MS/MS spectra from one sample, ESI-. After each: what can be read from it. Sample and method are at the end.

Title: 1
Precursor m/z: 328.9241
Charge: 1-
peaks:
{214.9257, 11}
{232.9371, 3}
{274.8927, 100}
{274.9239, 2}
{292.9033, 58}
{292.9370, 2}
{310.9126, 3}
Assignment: Likely inorganic or metal-containing ion. RT 21.7 min. Collision energy 35.

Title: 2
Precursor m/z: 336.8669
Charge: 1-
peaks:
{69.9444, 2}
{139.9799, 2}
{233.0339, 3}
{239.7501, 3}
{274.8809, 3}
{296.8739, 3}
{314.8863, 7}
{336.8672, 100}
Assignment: Likely inorganic or metal-containing ion. RT 21.1 min. Collision energy 35.

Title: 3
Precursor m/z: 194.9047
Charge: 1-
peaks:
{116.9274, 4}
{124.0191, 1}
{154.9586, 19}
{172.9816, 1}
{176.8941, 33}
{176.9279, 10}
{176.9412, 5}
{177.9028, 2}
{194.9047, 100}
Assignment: Likely inorganic or metal-containing ion. RT 21.5 min. Collision energy 35.

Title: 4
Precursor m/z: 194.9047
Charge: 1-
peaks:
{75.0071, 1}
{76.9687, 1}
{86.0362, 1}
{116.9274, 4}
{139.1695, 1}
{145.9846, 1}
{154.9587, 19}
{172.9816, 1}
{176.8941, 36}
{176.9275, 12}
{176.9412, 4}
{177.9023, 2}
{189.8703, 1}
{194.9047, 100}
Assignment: Likely inorganic or metal-containing ion. RT 21.9 min. Collision energy 35.

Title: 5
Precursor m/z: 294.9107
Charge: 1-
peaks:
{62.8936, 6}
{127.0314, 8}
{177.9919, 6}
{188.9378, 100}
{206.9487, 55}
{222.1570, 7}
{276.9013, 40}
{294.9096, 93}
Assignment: Likely inorganic or metal-containing ion. RT 21.6 min. Collision energy 35.

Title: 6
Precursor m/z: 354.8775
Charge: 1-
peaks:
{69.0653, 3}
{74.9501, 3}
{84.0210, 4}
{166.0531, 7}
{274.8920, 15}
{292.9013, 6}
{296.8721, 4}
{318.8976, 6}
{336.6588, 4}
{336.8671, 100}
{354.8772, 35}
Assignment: Likely inorganic or metal-containing ion. RT 21.6 min. Collision energy 35.

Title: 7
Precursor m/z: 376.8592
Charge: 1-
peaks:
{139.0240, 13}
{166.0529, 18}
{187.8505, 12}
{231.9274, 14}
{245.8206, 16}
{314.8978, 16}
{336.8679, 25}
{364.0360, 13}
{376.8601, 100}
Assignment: Likely inorganic or metal-containing ion. RT 21.2 min. Collision energy 35.

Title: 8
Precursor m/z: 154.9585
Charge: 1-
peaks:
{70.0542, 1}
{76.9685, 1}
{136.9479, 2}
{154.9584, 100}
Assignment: Likely inorganic or metal-containing ion. This scan alone may not settle the call. RT 21.8 min. Collision energy 35.

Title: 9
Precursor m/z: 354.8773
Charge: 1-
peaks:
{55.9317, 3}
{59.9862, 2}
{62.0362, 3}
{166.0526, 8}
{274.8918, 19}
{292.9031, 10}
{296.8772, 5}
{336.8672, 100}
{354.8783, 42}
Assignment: Likely inorganic or metal-containing ion. RT 21.2 min. Collision energy 35.

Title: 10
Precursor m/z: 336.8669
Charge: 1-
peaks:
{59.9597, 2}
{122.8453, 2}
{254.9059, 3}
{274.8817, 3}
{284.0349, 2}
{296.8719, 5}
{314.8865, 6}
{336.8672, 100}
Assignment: Likely inorganic or metal-containing ion. RT 21.5 min. Collision energy 35.

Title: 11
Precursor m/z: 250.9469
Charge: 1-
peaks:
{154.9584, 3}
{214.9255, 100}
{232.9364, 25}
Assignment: Likely inorganic or metal-containing ion. RT 21.3 min. Collision energy 35.

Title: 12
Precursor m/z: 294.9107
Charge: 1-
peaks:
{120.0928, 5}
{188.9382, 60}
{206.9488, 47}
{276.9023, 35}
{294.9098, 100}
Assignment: Likely inorganic or metal-containing ion. RT 21.2 min. Collision energy 35.

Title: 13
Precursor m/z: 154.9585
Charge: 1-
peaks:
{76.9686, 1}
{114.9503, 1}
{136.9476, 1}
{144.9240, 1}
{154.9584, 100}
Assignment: Likely inorganic or metal-containing ion. RT 21.4 min. Collision energy 35.

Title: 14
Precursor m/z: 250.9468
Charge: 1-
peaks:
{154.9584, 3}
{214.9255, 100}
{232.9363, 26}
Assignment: Likely inorganic or metal-containing ion. RT 21.7 min. Collision energy 35.

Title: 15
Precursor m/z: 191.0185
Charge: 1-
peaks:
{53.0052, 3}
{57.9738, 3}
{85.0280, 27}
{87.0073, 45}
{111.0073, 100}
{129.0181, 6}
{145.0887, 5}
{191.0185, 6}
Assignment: Composition C6H7O7-; not identified further. This scan alone may not settle the call. RT 21.3 min. Collision energy 35.

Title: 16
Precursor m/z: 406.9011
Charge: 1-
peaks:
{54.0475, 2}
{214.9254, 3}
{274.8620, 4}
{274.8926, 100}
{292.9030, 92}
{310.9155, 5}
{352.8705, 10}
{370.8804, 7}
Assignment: Likely inorganic or metal-containing ion. RT 21.5 min. Collision energy 35.

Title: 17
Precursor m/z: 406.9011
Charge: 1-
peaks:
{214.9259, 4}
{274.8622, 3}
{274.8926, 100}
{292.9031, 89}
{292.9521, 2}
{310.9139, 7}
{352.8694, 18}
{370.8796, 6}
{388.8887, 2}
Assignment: Likely inorganic or metal-containing ion. RT 21.1 min. Collision energy 35.

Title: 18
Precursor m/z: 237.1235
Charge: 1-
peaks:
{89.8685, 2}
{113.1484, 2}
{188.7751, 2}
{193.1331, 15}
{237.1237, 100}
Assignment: Composition C12H17N2O3-; not identified further. This scan alone may not settle the call. RT 21.4 min. Collision energy 35.

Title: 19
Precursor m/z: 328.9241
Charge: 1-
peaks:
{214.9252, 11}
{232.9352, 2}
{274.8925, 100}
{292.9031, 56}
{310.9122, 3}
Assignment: Likely inorganic or metal-containing ion. RT 21.3 min. Collision energy 35.

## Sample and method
Species: Mus musculus
Acquired on: Thermo Q Exactive Orbitrap
This injection: genotype: wild type; method: HILIC, polarity switching, 13C-glucose tracing; material: placenta; chromatography: HILIC; SeQuant ZIC-HILIC (150 x 2.1mm,5um)
Title: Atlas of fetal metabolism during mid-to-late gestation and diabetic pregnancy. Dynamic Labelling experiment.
